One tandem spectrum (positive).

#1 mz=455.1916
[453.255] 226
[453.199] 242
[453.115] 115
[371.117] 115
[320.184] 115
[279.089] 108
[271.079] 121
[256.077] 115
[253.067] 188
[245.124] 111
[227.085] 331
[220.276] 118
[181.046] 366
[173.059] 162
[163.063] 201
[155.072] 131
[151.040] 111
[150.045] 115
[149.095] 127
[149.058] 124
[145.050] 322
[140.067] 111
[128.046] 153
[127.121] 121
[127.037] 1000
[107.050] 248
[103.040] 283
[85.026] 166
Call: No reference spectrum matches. No confident formula. Low-mass fragments fit 107.050 C7H7O+, 103.040 C4H7O3+. RT 2.8 min.

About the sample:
Sample origin: Homo sapiens
Instrument: maXis
Material: feces
Dataset: Danone fermentation study
